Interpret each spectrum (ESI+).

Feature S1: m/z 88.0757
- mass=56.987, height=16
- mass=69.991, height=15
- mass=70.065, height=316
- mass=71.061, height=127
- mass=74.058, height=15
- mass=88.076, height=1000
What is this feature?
Small ions: 70.065 C4H8N+. Formula: undetermined. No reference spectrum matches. tR 24 s.

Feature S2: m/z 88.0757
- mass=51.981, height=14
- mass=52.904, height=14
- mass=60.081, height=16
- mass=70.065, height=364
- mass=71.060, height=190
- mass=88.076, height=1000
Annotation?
Small ions: 70.065 C4H8N+. Formula: undetermined. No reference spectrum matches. tR 73 s.

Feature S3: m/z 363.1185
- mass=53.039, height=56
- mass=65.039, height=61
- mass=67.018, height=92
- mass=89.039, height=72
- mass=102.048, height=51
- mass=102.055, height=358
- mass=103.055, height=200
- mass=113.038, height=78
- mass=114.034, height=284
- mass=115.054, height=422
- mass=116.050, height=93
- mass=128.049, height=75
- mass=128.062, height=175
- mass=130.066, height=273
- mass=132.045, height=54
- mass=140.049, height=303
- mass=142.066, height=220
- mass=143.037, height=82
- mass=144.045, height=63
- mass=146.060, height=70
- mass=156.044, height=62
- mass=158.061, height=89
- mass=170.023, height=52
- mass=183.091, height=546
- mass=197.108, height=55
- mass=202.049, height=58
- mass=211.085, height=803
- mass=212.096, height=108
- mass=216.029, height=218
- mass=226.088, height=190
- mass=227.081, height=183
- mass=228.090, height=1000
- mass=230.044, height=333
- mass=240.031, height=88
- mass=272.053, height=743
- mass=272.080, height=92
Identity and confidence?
Small ions: 142.066 C10H8N+, 130.066 C9H8N+, 128.049 C9H6N+, 116.050 C8H6N+, 115.054 C9H7+, 113.038 C9H5+, 103.055 C8H7+, 102.055 C4H8NO2+, 89.039 C7H5+, 67.018 C4H3O+, 65.039 C5H5+, 53.039 C4H5+. Formula: undetermined. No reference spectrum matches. tR 221 s.

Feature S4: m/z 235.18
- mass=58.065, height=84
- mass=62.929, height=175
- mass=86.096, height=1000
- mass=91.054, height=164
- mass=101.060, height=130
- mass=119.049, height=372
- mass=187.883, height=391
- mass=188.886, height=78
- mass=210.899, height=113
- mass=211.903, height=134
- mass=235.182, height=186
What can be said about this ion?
Small ions: 91.054 C7H7+, 86.096 C5H12N+, 58.065 C3H8N+. Formula: undetermined. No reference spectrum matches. tR 233 s.

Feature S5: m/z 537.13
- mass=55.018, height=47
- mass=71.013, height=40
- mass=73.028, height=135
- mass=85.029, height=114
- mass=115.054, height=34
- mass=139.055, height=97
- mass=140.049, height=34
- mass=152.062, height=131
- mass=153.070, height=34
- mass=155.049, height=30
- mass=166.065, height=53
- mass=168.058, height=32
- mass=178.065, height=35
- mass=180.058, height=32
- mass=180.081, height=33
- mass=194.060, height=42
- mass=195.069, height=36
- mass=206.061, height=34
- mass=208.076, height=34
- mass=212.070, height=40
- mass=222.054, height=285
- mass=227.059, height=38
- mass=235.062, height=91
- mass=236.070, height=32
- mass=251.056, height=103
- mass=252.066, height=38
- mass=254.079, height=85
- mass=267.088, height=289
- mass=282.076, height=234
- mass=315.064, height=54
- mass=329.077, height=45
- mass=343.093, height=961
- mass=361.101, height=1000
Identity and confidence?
Small ions: 139.055 C11H7+, 85.029 C4H5O2+, 73.028 C3H5O2+. Formula: undetermined. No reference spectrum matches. tR 238 s.

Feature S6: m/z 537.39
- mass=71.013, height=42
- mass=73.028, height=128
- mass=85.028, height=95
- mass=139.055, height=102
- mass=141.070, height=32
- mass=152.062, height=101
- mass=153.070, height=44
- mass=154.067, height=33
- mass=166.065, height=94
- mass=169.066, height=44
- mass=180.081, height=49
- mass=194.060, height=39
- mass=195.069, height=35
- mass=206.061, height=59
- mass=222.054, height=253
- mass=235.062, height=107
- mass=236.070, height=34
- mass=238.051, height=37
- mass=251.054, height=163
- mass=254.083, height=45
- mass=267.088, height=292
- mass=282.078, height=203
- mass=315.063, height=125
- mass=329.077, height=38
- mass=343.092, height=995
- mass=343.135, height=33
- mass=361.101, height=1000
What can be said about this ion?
Small ions: 139.055 C11H7+, 73.028 C3H5O2+. Formula: undetermined. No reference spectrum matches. tR 241 s.

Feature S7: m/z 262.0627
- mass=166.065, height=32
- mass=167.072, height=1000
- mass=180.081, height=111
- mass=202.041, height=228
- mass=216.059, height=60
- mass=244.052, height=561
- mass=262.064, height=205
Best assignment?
Formula: undetermined. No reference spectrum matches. tR 245 s.

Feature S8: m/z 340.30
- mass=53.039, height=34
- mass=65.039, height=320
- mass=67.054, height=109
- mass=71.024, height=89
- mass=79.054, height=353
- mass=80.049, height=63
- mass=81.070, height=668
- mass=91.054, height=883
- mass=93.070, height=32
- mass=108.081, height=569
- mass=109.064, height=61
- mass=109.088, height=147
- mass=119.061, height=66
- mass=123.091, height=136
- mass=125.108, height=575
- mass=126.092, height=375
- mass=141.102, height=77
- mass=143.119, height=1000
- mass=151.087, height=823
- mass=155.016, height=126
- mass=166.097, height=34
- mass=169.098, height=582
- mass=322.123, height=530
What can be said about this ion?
Small ions: 126.092 C7H12NO+, 125.108 C7H13N2+, 119.061 C7H7N2+, 108.081 C7H10N+, 91.054 C7H7+, 81.070 C6H9+, 80.049 C5H6N+, 79.054 C6H7+, 71.024 C2H3N2O+, 67.054 C5H7+, 65.039 C5H5+. Formula: undetermined. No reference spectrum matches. tR 246 s.

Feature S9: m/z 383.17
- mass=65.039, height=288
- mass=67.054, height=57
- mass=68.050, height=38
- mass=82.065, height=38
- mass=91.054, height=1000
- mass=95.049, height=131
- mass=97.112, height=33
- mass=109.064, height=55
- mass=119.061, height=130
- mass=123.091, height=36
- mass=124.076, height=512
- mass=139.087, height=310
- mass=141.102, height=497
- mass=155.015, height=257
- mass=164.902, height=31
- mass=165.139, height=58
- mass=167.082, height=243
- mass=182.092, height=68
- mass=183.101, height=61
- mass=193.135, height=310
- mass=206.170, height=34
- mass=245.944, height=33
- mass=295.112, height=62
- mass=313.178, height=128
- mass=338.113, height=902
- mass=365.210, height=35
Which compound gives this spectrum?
Small ions: 165.139 C10H17N2+, 139.087 C7H11N2O+, 124.076 C7H10NO+, 119.061 C7H7N2+, 109.064 C7H9O+, 95.049 C6H7O+, 91.054 C7H7+, 67.054 C5H7+, 65.039 C5H5+. Formula: undetermined. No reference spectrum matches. tR 247 s.

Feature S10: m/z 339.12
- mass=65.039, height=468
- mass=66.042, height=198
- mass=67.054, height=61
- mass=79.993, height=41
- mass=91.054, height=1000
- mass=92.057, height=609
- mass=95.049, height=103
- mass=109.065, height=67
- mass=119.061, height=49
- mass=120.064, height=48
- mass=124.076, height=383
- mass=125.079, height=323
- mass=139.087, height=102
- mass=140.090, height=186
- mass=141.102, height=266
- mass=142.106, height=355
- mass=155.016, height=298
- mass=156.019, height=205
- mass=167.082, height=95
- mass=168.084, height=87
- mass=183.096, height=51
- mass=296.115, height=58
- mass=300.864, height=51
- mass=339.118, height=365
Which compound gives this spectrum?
Small ions: 141.102 C7H13N2O+, 124.076 C7H10NO+, 95.049 C6H7O+, 91.054 C7H7+, 67.054 C5H7+, 65.039 C5H5+. Formula: undetermined. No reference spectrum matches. tR 249 s.

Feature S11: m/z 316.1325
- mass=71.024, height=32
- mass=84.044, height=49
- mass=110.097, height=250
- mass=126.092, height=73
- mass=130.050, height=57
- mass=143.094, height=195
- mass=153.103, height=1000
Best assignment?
Small ions: 153.103 C8H13N2O+, 130.050 C5H8NO3+, 126.092 C7H12NO+, 110.097 C7H12N+. Formula: undetermined. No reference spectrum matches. tR 252 s.

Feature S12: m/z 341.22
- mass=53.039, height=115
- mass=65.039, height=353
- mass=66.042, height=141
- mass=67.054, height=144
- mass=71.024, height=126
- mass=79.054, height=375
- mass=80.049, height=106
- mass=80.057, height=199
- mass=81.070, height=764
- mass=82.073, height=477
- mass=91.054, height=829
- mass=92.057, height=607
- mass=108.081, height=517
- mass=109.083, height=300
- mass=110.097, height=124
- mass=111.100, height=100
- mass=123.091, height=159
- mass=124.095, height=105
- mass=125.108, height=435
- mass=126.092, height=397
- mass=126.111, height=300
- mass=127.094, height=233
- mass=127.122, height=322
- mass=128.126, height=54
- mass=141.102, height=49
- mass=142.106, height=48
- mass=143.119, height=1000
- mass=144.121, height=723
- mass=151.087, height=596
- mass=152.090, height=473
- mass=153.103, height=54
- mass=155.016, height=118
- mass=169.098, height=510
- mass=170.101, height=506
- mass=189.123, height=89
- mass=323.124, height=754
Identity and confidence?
Small ions: 153.103 C8H13N2O+, 151.087 C8H11N2O+, 127.122 C7H15N2+, 126.092 C7H12NO+, 125.108 C7H13N2+, 110.097 C7H12N+, 108.081 C7H10N+, 91.054 C7H7+, 81.070 C6H9+, 80.049 C5H6N+, 79.054 C6H7+, 71.024 C2H3N2O+, 67.054 C5H7+, 65.039 C5H5+, 53.039 C4H5+. Formula: undetermined. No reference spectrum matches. tR 256 s.

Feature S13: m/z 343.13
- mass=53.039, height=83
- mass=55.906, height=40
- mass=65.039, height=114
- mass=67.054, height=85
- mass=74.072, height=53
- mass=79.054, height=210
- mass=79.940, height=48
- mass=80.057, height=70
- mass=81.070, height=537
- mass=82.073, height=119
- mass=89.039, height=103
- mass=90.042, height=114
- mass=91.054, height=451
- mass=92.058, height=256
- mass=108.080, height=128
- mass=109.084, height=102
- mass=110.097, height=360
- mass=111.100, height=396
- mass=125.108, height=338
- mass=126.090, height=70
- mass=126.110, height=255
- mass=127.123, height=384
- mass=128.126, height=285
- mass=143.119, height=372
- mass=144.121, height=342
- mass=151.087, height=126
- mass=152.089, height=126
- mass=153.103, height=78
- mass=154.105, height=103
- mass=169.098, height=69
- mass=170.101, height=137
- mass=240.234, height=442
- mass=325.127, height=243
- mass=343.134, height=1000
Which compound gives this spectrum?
Small ions: 169.098 C8H13N2O2+, 153.103 C8H13N2O+, 151.087 C8H11N2O+, 127.123 C7H15N2+, 125.108 C7H13N2+, 110.097 C7H12N+, 108.080 C7H10N+, 91.054 C7H7+, 89.039 C7H5+, 81.070 C6H9+, 79.054 C6H7+, 67.054 C5H7+, 65.039 C5H5+, 53.039 C4H5+. Formula: undetermined. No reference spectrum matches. tR 259 s.

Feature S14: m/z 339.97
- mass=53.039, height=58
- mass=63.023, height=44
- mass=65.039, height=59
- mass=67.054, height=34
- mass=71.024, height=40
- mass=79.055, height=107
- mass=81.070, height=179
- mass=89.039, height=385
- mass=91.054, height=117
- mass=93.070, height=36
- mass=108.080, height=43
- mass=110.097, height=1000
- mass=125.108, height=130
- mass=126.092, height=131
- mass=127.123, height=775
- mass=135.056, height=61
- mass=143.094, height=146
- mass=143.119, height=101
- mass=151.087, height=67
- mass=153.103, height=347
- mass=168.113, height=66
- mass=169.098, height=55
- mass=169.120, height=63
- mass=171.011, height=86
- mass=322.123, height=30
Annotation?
Small ions: 127.123 C7H15N2+, 126.092 C7H12NO+, 125.108 C7H13N2+, 110.097 C7H12N+, 91.054 C7H7+, 89.039 C7H5+, 81.070 C6H9+, 79.055 C6H7+, 65.039 C5H5+, 53.039 C4H5+. Formula: undetermined. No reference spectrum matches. tR 264 s.

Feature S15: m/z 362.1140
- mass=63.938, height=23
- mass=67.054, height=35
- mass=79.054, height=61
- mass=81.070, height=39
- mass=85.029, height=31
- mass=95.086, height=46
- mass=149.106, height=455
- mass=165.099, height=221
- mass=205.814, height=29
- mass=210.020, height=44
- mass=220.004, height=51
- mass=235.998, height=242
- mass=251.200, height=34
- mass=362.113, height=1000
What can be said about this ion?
Small ions: 95.086 C7H11+, 85.029 C4H5O2+, 81.070 C6H9+, 79.054 C6H7+, 67.054 C5H7+. Formula: undetermined. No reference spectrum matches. tR 266 s.

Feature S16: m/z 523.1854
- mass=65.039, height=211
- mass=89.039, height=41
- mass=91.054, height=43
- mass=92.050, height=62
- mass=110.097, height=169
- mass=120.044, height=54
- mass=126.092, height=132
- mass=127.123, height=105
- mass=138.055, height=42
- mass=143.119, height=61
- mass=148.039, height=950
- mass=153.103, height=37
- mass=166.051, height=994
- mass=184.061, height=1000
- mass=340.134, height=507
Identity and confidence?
Small ions: 127.123 C7H15N2+, 126.092 C7H12NO+, 110.097 C7H12N+, 92.050 C6H6N+, 65.039 C5H5+. Formula: undetermined. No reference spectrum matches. tR 269 s.

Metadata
Source: Homo sapiens
Mass spectrometer: Q Exactive
Sample metadata: method: pHILIC, Q Exactive, positive mode MS/MS; smoking: NonSmoker; clinical group: resistant hypertension patients; extract: chloroform/methanol/water (1:3:1); material: urine
Study: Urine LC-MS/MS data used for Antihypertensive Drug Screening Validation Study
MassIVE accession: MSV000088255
